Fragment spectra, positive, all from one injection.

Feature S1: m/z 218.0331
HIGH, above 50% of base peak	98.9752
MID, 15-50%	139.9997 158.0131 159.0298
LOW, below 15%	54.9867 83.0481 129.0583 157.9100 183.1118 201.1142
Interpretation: Likely calcium adduct ion: CaC6H12NO5+. tR 0.1 min.

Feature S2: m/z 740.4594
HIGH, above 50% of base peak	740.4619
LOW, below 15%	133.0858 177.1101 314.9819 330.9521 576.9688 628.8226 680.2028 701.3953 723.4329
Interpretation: Mass differences fit NH3 to 723.4329. Fragments with one fitting formula: 133.0858 C6H13O3+. No confident formula. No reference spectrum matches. tR 0.4 min.

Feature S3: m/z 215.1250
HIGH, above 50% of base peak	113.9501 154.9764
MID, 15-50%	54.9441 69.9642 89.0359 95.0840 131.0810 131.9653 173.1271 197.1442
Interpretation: No confident formula. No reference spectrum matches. tR 0.4 min.

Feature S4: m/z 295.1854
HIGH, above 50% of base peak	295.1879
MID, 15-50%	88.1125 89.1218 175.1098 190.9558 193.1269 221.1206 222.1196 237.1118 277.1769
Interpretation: Fragments with one fitting formula: 88.1125 C5H14N+. No confident formula. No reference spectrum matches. tR 0.4 min.

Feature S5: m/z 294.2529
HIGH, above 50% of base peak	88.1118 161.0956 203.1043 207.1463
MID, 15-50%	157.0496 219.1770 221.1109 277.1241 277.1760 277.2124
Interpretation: Fragments with one fitting formula: 88.1118 C5H14N+. No confident formula. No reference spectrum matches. tR 0.5 min.

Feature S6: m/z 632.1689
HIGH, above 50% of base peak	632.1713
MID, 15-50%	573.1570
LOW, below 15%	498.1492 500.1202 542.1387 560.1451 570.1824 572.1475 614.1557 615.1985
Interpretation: Mass differences fit C2H4O2 to 572.1475. Candidate ion formulas, none certain: C32H30N3O9S+ (87% of fragment height). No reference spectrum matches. tR 0.9 min.

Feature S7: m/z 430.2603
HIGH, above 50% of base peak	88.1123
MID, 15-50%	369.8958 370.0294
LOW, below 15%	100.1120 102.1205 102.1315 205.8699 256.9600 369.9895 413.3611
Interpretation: Fragments with one fitting formula: 100.1120 C6H14N+, 88.1123 C5H14N+. No confident formula. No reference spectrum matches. tR 1.0 min.

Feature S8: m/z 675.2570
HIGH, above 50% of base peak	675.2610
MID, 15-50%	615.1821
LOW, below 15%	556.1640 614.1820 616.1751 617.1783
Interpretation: Candidate ion formulas, none certain: C37H38F3N4O3S+ (76% of fragment height). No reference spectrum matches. tR 2.7 min.

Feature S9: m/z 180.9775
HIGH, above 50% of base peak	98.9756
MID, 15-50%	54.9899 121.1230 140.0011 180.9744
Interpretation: Likely inorganic or metal-containing ion. tR 3.1 min.

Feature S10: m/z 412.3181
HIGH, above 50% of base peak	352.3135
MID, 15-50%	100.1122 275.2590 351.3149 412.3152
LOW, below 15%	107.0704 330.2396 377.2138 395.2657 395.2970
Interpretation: Fragments with one fitting formula: 107.0704 C4H11O3+, 100.1122 C6H14N+. No confident formula. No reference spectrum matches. tR 3.2 min.

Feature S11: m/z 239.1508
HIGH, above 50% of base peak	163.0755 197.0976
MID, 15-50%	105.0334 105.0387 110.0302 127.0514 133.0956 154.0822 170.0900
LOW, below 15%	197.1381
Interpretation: No confident formula. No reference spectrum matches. tR 3.2 min.

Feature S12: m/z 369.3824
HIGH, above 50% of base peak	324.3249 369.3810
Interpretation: Mass differences fit C2H7N to 324.3249. Candidate ion formulas, none certain: C23H49N2O+ (47% of fragment height). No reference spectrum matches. tR 3.4 min.

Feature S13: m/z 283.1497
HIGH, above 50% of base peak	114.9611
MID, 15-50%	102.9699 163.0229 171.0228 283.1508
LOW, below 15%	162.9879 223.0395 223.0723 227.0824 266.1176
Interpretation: Ion formula probably C12H28O3PS+. tR 4.9 min.
Annotated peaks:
114.9611 H4O3PS+
171.0228 C4H12O3PS+
283.1508 C12H28O3PS+ precursor

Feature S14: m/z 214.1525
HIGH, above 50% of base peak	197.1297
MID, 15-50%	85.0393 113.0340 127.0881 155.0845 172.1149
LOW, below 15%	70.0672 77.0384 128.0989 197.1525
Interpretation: Fragments with one fitting formula: 113.0340 C4H5N2O2+. No confident formula. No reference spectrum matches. tR 4.9 min.

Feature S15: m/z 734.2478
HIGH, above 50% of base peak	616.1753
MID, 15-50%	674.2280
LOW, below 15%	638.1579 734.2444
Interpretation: Mass differences fit C2H4O2 to 674.2280. No confident formula. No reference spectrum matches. tR 5.5 min.

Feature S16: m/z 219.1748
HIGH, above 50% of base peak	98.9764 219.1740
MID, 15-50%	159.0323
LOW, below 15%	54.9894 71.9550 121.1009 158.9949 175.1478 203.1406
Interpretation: The ion is C15H23O+. This scan alone may not settle the call. Much of the strong signal is not assigned to this ion. tR 5.8 min.

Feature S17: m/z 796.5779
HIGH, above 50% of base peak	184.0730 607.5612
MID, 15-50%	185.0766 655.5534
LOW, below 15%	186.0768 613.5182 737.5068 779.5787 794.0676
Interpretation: Ion formula probably C45H83NO8P+. tR 6.9 min.
Annotated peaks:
184.0730 C5H15NO4P+
613.5182 C40H69O4+
737.5068 C42H74O8P+ loss of C3H9N

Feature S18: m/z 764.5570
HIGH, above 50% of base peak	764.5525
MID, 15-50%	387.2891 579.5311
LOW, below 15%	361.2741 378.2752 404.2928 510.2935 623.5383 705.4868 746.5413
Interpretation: Mass differences fit C2H8NO4P to 623.5383. No confident formula. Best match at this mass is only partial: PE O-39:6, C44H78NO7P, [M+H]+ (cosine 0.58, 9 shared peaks). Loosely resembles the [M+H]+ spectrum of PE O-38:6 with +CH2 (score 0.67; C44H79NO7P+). tR 7.0 min.

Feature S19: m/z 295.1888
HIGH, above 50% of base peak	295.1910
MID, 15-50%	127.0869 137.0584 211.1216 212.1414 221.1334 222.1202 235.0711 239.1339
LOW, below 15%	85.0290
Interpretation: Fragments with one fitting formula: 85.0290 C4H5O2+. No confident formula. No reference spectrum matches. tR 8.9 min.

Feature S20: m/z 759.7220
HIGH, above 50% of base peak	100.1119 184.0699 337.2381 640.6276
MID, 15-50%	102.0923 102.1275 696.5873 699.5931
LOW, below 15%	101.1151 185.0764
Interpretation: Fragments with one fitting formula: 102.1275 C6H16N+, 100.1119 C6H14N+. No confident formula. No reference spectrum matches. tR 9.3 min.

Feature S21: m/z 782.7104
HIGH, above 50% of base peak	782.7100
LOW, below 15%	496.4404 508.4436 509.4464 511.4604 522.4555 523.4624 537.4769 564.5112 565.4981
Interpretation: Ion formula probably C48H94NO6+. What was isolated is the M+2 isotope of that ion. tR 10.0 min.

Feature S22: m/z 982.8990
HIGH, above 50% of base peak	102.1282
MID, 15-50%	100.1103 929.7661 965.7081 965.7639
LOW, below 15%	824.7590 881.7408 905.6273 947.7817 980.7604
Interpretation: Ion formula probably C60H120NO8+. tR 10.4 min.

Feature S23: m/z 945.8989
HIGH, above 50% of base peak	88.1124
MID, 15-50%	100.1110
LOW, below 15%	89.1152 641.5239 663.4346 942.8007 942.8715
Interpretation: Fragments with one fitting formula: 100.1110 C6H14N+, 88.1124 C5H14N+. No confident formula. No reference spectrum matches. tR 10.5 min.

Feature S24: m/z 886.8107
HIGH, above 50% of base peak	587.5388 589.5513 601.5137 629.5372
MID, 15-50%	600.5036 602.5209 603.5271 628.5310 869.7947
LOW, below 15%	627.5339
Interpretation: Ion formula probably C57H106NO5+. What was isolated is the M+2 isotope of that ion. tR 10.8 min.

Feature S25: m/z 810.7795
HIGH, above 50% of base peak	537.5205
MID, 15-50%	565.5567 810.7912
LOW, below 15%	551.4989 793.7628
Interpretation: Ion formula probably C51H102NO5+. What was isolated is the M+2 isotope of that ion. tR 11.0 min.

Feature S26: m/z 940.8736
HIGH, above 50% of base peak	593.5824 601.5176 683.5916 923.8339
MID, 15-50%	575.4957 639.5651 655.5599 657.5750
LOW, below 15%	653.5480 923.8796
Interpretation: Ion formula probably C61H114NO5+. This scan alone may not settle the call. tR 11.2 min.

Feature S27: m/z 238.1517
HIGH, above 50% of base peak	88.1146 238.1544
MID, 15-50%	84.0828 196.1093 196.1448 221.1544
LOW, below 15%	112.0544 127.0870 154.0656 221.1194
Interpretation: Fragments with one fitting formula: 127.0870 C6H11N2O+. No confident formula. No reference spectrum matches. tR 11.4 min.

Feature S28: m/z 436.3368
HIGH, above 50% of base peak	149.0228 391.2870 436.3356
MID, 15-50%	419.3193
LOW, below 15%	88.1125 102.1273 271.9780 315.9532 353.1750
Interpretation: Fragments with one fitting formula: 102.1273 C6H16N+, 88.1125 C5H14N+. No confident formula. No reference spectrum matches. tR 16.4 min.

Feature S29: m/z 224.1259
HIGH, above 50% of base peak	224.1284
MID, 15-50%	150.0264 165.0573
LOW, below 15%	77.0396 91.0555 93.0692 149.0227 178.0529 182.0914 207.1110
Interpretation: Fragments with one fitting formula: 93.0692 C7H9+. No confident formula. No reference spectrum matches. tR 17.9 min.

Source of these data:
Organism: Homo sapiens
Study design: Obese subfertile women underwent a very low energy diet with liquid meal replacement or standard dietary counseling and education. Plasma was profiled before and after the intervention to assess metabolic effects of weight reduction.
Material: plasma
Dataset: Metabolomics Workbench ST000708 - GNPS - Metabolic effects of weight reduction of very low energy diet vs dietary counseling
